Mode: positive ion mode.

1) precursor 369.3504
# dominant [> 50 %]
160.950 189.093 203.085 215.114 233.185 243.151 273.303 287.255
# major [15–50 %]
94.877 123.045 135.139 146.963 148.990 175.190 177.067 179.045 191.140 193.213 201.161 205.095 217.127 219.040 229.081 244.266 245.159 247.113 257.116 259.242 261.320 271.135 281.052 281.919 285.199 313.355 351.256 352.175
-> Tentative composition C27H45+. A better scan would help confirm this. Much of the strong signal is not assigned to this ion. Retention 0.1 min.

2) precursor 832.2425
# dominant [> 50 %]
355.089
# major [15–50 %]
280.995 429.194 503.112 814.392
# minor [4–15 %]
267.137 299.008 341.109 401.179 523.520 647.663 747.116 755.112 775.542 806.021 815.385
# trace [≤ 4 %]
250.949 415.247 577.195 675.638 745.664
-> Reads as siloxane background ion. A better scan would help confirm this. Estimated probability 0.89. Retention 0.8 min.

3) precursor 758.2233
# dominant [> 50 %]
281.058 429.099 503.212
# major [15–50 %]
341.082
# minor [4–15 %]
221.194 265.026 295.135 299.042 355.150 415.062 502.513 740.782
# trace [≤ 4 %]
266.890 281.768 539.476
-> Reads as siloxane background ion. A better scan would help confirm this. Estimated probability 0.93. Retention 1.2 min.

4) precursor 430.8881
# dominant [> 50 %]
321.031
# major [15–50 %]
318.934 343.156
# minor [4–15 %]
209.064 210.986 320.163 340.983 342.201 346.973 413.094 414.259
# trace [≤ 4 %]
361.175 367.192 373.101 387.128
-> Reads as inorganic or metal-containing ion. A better scan would help confirm this. Estimated probability 0.77. Retention 1.5 min.

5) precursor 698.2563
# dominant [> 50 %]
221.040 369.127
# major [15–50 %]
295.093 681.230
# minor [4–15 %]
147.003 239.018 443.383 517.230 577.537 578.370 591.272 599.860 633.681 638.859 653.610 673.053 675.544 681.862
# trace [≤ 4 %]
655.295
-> Neutral losses: NH3 to 681.230. Tentative formulas, best first: C35H44N3O8S2+, score 0.42; C34H40N3O13+, score 0.18. Retention 2.0 min.

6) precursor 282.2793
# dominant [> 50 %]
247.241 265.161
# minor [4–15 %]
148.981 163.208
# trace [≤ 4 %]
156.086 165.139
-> Composition C18H36NO+; not identified further. A better scan would help confirm this. Much of the strong signal is not assigned to this ion. Retention 2.3 min.

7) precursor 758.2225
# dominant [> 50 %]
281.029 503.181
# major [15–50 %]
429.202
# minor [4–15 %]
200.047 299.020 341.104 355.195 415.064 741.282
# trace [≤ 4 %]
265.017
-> Reads as siloxane background ion. A better scan would help confirm this. Estimated probability 0.93. Retention 2.3 min.

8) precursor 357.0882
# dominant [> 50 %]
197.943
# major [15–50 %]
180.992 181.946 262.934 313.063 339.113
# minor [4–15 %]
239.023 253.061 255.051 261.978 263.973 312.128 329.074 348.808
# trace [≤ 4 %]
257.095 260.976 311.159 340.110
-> Composition C16H18N2NaO4S+; not identified further. A better scan would help confirm this. Retention 2.8 min.

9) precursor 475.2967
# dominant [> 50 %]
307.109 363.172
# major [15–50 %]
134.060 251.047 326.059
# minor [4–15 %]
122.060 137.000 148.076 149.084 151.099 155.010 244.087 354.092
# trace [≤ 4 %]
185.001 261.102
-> Ion C28H44O4P+, likely [M+H]+ of C28H43O4P; structure open. A better scan would help confirm this. Estimated probability 0.88. Retention 2.9 min.
Structure candidates for C28H43O4P [M+H]+, most likely first: bis(2,4-ditert-butylphenyl) hydrogen phosphate, CC(C)(C)c1ccc(OP(=O)(O)Oc2ccc(C(C)(C)C)cc2C(C)(C)C)c(C(C)(C)C)c1: 31%; bis(4-tert-butylphenyl) 2-ethylhexyl phosphate, CCCCC(CC)COP(=O)(Oc1ccc(C(C)(C)C)cc1)Oc1ccc(C(C)(C)C)cc1: 8%; CC(C)(C)CC(C)(C)c1ccc(OP(=O)(O)Oc2ccc(C(C)(C)CC(C)(C)C)cc2)cc1: 4%; something else: 57%
Peak formulas, by exact mass: 363.172: C20H28O4P+; 307.109: C16H20O4P+; 251.047: C12H12O4P+; 137.000: C3H6O4P+

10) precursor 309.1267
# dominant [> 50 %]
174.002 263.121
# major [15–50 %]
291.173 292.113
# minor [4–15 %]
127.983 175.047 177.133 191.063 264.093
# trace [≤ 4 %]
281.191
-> Tentative composition C15H21N2O3S+. Retention 2.9 min.

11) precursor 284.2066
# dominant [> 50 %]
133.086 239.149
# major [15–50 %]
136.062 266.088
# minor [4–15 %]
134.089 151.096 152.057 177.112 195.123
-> Tentative composition C12H30NO6+. Estimated probability 0.66. Retention 3.0 min.
Peak formulas, by exact mass: 239.149: C10H23O6+ loss of C2H7N; 195.123: C8H19O5+ loss of C4H11NO; 151.096: C6H15O4+; 133.086: C6H13O3+

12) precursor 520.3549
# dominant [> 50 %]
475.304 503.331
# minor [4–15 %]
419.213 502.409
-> Tentative composition C30H51NO4P+. A better scan would help confirm this. Much of the strong signal is not assigned to this ion. Retention 3.0 min.

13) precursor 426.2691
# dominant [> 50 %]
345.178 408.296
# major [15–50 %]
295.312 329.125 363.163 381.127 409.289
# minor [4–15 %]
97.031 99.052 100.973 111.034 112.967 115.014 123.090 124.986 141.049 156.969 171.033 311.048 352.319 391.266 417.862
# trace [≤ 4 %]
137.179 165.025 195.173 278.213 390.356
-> Tentative composition C19H40NO9+. A better scan would help confirm this. Much of the strong signal is not assigned to this ion. Retention 3.1 min.

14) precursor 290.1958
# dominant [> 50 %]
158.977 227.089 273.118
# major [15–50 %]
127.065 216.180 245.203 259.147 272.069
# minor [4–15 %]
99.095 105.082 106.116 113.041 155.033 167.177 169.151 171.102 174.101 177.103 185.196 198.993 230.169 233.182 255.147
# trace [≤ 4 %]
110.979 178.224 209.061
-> Tentative composition C14H28NO5+. A better scan would help confirm this. Retention 3.3 min.

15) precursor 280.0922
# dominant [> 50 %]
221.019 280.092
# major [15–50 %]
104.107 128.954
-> Likely Glycero-3-phosphocholine, C[N+](C)(C)CCOP(=O)([O-])OCC(O)CO (C8H20NO6P, [M+Na]+). Likely class: Glycerophospholipids. Estimated probability 0.71. Retention 3.4 min.
Structure candidates for C8H20NO6P [M+Na]+, most likely first: Glycero-3-phosphocholine, C[N+](C)(C)CCOP(=O)([O-])OCC(O)CO: 71%; beta-glycerylphosphocholine, C[N+](C)(C)CCOP(=O)([O-])OC(CO)CO: 20%; something else: 9%
Peak formulas, by exact mass: 280.092: C8H20NNaO6P+ precursor; 221.019: C5H11NaO6P+ (piece *CCOP(=O)([O-])OCC(O)CO); 104.107: C5H14NO+ choline

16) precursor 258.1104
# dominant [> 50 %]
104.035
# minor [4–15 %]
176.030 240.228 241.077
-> Composition C8H21NO6P+; not identified further. A better scan would help confirm this. Estimated probability 0.98. Retention 3.5 min.
Peak formulas, by exact mass: 104.035: C3H6NO3+

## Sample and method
Source: Homo sapiens
Mass spectrometer: LTQ Orbitrap Velos
Method: lipidomics, positive mode
Treatment: MERS-CoV expressing RFP infection
Time: 0 hours
Material: Calu-3 2B4 cells
Study: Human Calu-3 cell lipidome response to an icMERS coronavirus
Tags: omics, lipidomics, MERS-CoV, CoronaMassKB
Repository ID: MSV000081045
